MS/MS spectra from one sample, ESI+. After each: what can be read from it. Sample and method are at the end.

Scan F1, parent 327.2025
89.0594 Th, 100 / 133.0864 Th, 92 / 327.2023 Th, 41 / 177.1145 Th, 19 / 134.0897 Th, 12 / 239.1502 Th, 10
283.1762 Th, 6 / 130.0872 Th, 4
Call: C14H30O8, seen as [M+H]+; assigned to heptaethylene glycol, OCCOCCOCCOCCOCCOCCOCCO. A better scan would help confirm this. RT = 32 s.
Peak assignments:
89.0594 C4H9O2+
133.0864 C6H13O3+
239.1502 C10H23O6+ (C4H8O2 lost)
283.1762 C12H27O7+ (C2H4O lost)
327.2023 C14H31O8+ precursor
Structure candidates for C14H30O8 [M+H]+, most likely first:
heptaethylene glycol, OCCOCCOCCOCCOCCOCCOCCO: 91%
something else: 9%

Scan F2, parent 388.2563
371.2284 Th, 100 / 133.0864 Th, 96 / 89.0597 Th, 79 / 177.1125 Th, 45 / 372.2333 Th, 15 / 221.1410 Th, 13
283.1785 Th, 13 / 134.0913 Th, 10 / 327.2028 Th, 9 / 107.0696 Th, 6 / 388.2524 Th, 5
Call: [M+NH4]+ of C16H34O9, probably Octaethylene glycol, OCCOCCOCCOCCOCCOCCOCCOCCO. RT = 37 s.
Peak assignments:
89.0597 C4H9O2+
107.0696 C4H11O3+
133.0864 C6H13O3+
177.1125 C8H17O4+
283.1785 C15H25NO4+•
327.2028 C14H31O8+ (C2H7NO lost)
371.2284 C16H35O9+ (NH3 lost)
388.2524 C16H38NO9+ precursor
Structure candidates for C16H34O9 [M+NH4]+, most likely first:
Octaethylene glycol, OCCOCCOCCOCCOCCOCCOCCOCCO: 90%
something else: 10%

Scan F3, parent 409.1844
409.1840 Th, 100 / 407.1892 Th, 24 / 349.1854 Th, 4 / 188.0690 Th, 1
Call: Best ion formula, uncertain: C19H30NaO8+. The call may need more than this one scan. RT = 39 s

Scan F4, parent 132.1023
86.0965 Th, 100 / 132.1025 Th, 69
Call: C6H14NO2+; most likely C6H13NO2 as [M+H]+. No structure assigned. Class: Carboxylic acids and derivatives. A better scan would help confirm this. RT = 40 s.
Peak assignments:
86.0965 C5H12N+ (CH2O2 lost)
132.1025 C6H14NO2+ precursor
Structure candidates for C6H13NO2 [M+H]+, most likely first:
Leucine, CC(C)CC(N)C(=O)O: 42%
something else: 58%

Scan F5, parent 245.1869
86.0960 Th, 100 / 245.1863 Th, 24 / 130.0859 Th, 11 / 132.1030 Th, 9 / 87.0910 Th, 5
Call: Likely H-Ile-Leu-OH, CCC(C)C(N)C(=O)NC(CC(C)C)C(=O)O or a close isomer (C12H24N2O3, [M+H]+). RT = 40 s.
Peak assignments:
86.0960 C5H12N+
87.0910 C4H11N2+
130.0859 C6H12NO2+
245.1863 C12H25N2O3+ precursor
Structure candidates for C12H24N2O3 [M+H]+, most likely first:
Leucylleucine, CC(C)CC(N)C(=O)NC(CC(C)C)C(=O)O: 30%
H-Leu-Ile-OH, CCC(C)C(NC(=O)C(N)CC(C)C)C(=O)O: 8%
H-Ile-Leu-OH, CCC(C)C(N)C(=O)NC(CC(C)C)C(=O)O: 6%
Isoleucylisoleucine, CCC(C)C(N)C(=O)NC(C(=O)O)C(C)CC: 4%
something else: 52%

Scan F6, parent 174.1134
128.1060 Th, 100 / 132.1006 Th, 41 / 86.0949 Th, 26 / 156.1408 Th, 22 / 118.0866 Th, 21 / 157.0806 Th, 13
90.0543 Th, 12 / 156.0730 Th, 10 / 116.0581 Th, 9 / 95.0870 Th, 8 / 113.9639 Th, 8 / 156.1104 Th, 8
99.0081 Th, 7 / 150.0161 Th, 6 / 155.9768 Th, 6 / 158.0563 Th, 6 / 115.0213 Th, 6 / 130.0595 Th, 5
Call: C8H16NO3+; most likely C8H15NO3 as [M+H]+. No structure assigned. RT = 40 s.
Peak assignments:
90.0543 C3H8NO2+ (C5H8O lost)
118.0866 C5H12NO2+ (C3H4O lost)
128.1060 C7H14NO+ (CH2O2 lost)
132.1006 C6H14NO2+ (C2H2O lost)
Structure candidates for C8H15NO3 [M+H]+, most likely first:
N-Acetyl-allo-isoleucine, CCC(C)C(NC(C)=O)C(=O)O: 14%
N-acetyl-l-leucine, CC(=O)NC(CC(C)C)C(=O)O: 7%
something else: 79%

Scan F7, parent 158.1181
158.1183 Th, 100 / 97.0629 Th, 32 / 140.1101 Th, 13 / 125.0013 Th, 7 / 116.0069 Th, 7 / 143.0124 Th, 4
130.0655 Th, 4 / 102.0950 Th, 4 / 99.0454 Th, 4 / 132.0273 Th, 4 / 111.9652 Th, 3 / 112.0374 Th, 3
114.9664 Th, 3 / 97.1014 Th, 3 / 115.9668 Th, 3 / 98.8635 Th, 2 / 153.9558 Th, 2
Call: Ion formula C8H16NO2+; adduct and structure open. RT = 40 s

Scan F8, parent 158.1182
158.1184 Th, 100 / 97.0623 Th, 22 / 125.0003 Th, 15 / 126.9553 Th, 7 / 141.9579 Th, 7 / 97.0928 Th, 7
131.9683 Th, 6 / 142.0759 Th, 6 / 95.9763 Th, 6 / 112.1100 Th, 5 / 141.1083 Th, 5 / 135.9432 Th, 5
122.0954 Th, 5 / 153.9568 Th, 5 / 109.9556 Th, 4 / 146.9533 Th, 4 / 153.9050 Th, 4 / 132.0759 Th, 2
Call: Best ion formula, uncertain: C8H16NO2+. A better scan would help confirm this. RT = 42 s

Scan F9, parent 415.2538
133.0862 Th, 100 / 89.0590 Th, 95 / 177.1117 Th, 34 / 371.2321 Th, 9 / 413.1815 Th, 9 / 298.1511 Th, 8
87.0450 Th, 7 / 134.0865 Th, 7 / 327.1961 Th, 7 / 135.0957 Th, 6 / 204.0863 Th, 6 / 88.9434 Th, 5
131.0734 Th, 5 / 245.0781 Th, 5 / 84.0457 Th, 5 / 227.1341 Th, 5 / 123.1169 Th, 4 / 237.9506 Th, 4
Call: [M+H]+ of C18H38O10, probably Nonaethylene glycol, OCCOCCOCCOCCOCCOCCOCCOCCOCCO. A better scan would help confirm this. RT = 42 s.
Peak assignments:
87.0450 C4H7O2+
89.0590 C4H9O2+
123.1169 C9H15+
133.0862 C6H13O3+
177.1117 C8H17O4+
Structure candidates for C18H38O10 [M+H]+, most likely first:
Nonaethylene glycol, OCCOCCOCCOCCOCCOCCOCCOCCOCCO: 76%
OCCOCCOCCOCC(COCCO)COCCOCCOCCO: 4%
something else: 20%

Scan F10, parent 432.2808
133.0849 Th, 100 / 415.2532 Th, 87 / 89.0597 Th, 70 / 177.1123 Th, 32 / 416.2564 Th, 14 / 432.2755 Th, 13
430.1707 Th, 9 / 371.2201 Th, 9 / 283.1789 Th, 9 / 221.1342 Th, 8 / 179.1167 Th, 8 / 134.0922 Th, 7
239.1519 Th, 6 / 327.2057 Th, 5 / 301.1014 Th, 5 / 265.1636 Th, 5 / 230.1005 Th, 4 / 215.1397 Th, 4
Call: [M+NH4]+ of C18H38O10, probably Nonaethylene glycol, OCCOCCOCCOCCOCCOCCOCCOCCOCCO. RT = 42 s.
Peak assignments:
89.0597 C4H9O2+
133.0849 C6H13O3+
177.1123 C8H17O4+
230.1005 C10H16NO5+
415.2532 C18H39O10+ (NH3 lost)
432.2755 C18H42NO10+ precursor
Structure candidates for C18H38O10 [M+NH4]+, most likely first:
Nonaethylene glycol, OCCOCCOCCOCCOCCOCCOCCOCCOCCO: 83%
something else: 17%

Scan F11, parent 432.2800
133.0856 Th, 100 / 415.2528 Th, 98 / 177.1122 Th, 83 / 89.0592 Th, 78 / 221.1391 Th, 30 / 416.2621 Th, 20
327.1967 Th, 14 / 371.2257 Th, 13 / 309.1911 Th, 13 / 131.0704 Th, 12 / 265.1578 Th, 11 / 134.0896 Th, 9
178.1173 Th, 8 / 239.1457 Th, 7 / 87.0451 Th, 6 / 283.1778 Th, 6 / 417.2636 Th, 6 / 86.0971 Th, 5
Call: [M+NH4]+ of C18H38O10, probably Nonaethylene glycol, OCCOCCOCCOCCOCCOCCOCCOCCOCCO. Class: Organooxygen compounds. RT = 43 s.
Peak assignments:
89.0592 C4H9O2+
131.0704 C6H11O3+
133.0856 C6H13O3+
177.1122 C8H17O4+
221.1391 C10H21O5+
371.2257 C16H35O9+ (C2H7NO lost)
415.2528 C18H39O10+ (NH3 lost)
Structure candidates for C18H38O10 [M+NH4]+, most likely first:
Nonaethylene glycol, OCCOCCOCCOCCOCCOCCOCCOCCOCCO: 83%
something else: 17%

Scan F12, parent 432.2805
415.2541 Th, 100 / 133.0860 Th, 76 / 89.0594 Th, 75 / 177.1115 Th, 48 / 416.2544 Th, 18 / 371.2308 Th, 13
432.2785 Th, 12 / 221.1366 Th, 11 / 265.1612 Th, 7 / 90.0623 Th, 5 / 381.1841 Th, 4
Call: [M+NH4]+ of C18H38O10, probably Nonaethylene glycol, OCCOCCOCCOCCOCCOCCOCCOCCOCCO. Class: Organooxygen compounds. RT = 44 s.
Peak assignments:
89.0594 C4H9O2+
133.0860 C6H13O3+
177.1115 C8H17O4+
221.1366 C10H21O5+
415.2541 C18H39O10+ (NH3 lost)
432.2785 C18H42NO10+ precursor
Structure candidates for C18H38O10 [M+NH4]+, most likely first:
Nonaethylene glycol, OCCOCCOCCOCCOCCOCCOCCOCCOCCO: 84%
something else: 16%

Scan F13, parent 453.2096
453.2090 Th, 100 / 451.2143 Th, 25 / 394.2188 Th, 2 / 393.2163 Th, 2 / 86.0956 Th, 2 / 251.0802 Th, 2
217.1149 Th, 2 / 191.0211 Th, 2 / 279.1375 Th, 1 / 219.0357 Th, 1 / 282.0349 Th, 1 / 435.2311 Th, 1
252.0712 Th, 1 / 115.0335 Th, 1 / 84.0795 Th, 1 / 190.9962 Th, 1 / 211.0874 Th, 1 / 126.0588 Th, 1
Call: Best ion formula, uncertain: C18H38KO10+. Another ion of the same compound would help confirm this. RT = 44 s

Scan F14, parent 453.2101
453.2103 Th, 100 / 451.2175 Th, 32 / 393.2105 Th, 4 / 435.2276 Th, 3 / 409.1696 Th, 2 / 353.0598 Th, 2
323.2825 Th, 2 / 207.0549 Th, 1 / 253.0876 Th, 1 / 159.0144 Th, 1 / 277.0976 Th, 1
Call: Best ion formula, uncertain: C18H38KO10+. Another ion of the same compound would help confirm this. RT = 45 s

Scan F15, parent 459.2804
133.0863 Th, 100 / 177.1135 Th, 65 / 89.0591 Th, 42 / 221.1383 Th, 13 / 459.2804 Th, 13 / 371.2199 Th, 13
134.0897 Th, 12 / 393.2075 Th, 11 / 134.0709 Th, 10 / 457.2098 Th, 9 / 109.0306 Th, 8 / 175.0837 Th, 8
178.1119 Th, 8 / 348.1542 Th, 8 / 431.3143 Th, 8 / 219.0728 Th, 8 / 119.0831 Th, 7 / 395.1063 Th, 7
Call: [M+H]+ of C20H42O11, probably decaethylene glycol, OCCOCCOCCOCCOCCOCCOCCOCCOCCOCCO. RT = 46 s.
Peak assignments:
89.0591 C4H9O2+
133.0863 C6H13O3+
221.1383 C10H21O5+
459.2804 C20H43O11+ precursor
Structure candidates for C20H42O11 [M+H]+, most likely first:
decaethylene glycol, OCCOCCOCCOCCOCCOCCOCCOCCOCCOCCO: 82%
something else: 18%

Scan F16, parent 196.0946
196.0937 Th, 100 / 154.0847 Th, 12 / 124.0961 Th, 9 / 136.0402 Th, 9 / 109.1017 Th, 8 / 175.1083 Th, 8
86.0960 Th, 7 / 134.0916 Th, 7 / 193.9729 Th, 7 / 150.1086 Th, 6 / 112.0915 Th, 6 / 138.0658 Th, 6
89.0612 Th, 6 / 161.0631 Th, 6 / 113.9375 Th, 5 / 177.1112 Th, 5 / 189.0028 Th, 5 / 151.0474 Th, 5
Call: Ion formula C8H15NNaO3+; adduct and structure open. Another ion of the same compound would help confirm this. RT = 47 s

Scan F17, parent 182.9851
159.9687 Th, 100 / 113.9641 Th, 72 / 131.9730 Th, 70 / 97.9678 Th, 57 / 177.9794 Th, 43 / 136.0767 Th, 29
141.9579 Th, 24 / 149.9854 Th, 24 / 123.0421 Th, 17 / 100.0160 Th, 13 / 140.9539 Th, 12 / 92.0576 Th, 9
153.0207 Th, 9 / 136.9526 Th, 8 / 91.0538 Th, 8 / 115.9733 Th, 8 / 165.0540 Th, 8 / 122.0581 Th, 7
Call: Reads as inorganic or metal-containing ion. RT = 48 s

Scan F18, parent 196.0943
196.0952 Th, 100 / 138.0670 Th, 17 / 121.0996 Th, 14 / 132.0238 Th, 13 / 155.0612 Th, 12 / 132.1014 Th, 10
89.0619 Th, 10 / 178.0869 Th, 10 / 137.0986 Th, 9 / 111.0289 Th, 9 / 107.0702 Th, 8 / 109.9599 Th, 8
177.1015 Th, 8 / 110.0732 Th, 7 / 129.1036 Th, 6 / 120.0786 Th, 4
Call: Best ion formula, uncertain: C8H15NNaO3+. Another ion of the same compound would help confirm this. RT = 48 s

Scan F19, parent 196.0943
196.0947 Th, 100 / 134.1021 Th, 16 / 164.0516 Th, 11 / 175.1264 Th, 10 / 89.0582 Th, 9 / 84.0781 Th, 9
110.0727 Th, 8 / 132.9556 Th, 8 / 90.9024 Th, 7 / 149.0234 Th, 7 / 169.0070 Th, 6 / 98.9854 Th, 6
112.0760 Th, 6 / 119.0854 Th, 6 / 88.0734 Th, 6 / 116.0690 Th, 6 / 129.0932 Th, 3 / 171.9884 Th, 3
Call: Best ion formula, uncertain: C8H15NNaO3+. Another ion of the same compound would help confirm this. RT = 49 s

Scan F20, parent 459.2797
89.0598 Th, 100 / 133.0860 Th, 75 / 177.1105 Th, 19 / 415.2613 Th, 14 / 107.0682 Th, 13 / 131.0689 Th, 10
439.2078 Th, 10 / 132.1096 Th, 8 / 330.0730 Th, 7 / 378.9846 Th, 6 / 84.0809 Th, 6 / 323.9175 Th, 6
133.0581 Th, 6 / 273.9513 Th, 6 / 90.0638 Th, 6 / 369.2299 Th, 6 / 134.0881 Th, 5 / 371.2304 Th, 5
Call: [M+H]+ of C20H42O11, probably decaethylene glycol, OCCOCCOCCOCCOCCOCCOCCOCCOCCOCCO. RT = 50 s.
Peak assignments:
89.0598 C4H9O2+
133.0860 C6H13O3+
Structure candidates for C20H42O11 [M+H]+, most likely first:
decaethylene glycol, OCCOCCOCCOCCOCCOCCOCCOCCOCCOCCO: 81%
something else: 19%

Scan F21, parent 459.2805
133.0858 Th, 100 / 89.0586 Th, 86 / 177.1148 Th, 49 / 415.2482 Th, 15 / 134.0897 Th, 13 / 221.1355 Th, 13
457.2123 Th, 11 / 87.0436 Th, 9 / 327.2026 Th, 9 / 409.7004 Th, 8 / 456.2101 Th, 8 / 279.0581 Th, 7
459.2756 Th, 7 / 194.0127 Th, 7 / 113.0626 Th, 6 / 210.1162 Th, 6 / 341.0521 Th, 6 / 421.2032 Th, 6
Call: [M+H]+ of C20H42O11, probably decaethylene glycol, OCCOCCOCCOCCOCCOCCOCCOCCOCCOCCO. Class: Organooxygen compounds. RT = 52 s.
Peak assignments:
87.0436 C4H7O2+
89.0586 C4H9O2+
133.0858 C6H13O3+
327.2026 C14H31O8+
459.2756 C20H43O11+ precursor
Structure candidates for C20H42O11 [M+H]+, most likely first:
decaethylene glycol, OCCOCCOCCOCCOCCOCCOCCOCCOCCOCCO: 82%
something else: 18%

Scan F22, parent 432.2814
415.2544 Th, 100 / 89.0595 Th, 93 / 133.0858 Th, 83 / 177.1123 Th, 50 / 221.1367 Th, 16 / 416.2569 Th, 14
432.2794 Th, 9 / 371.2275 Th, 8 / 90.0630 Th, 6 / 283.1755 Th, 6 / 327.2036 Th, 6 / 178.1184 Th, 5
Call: [M+NH4]+ of C18H38O10, probably Nonaethylene glycol, OCCOCCOCCOCCOCCOCCOCCOCCOCCO. RT = 54 s.
Peak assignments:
89.0595 C4H9O2+
133.0858 C6H13O3+
177.1123 C8H17O4+
221.1367 C10H21O5+
283.1755 C12H27O7+
371.2275 C16H35O9+ (C2H7NO lost)
415.2544 C18H39O10+ (NH3 lost)
432.2794 C18H42NO10+ precursor
Structure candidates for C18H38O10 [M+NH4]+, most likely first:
Nonaethylene glycol, OCCOCCOCCOCCOCCOCCOCCOCCOCCO: 86%
something else: 14%

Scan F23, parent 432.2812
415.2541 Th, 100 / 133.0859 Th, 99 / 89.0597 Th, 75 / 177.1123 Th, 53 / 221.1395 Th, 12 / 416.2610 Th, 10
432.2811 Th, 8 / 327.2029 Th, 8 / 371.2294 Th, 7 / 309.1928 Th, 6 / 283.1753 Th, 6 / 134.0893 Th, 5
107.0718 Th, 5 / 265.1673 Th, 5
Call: [M+NH4]+ of C18H38O10, probably Nonaethylene glycol, OCCOCCOCCOCCOCCOCCOCCOCCOCCO. RT = 55 s.
Peak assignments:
89.0597 C4H9O2+
133.0859 C6H13O3+
177.1123 C8H17O4+
221.1395 C10H21O5+
283.1753 C12H27O7+
371.2294 C16H35O9+ (C2H7NO lost)
415.2541 C18H39O10+ (NH3 lost)
432.2811 C18H42NO10+ precursor
Structure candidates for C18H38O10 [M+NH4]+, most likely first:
Nonaethylene glycol, OCCOCCOCCOCCOCCOCCOCCOCCOCCO: 86%
something else: 14%

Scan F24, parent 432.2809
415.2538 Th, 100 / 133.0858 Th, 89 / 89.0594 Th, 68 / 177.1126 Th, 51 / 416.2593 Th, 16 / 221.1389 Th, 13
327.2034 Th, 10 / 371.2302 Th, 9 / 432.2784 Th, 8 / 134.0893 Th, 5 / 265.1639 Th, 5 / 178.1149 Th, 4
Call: [M+NH4]+ of C18H38O10, probably Nonaethylene glycol, OCCOCCOCCOCCOCCOCCOCCOCCOCCO. Class: Organooxygen compounds. RT = 55 s.
Peak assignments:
89.0594 C4H9O2+
133.0858 C6H13O3+
177.1126 C8H17O4+
221.1389 C10H21O5+
415.2538 C18H39O10+ (NH3 lost)
432.2784 C18H42NO10+ precursor
Structure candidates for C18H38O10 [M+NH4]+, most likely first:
Nonaethylene glycol, OCCOCCOCCOCCOCCOCCOCCOCCOCCO: 86%
something else: 14%

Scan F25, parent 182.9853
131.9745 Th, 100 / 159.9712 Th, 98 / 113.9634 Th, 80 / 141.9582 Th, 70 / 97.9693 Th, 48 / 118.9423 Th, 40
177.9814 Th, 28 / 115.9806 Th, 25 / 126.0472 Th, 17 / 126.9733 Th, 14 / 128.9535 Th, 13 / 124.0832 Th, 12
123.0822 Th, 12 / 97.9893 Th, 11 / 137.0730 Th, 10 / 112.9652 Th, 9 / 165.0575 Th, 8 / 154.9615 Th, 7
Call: Reads as inorganic or metal-containing ion. RT = 56 s

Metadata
Sample origin: Homo sapiens
Mass spectrometer: maXis
Preparation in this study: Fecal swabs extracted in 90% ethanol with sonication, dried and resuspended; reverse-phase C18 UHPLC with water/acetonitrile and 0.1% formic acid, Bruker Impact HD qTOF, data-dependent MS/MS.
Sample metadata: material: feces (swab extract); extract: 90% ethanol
Data set: AMG 500 09202016
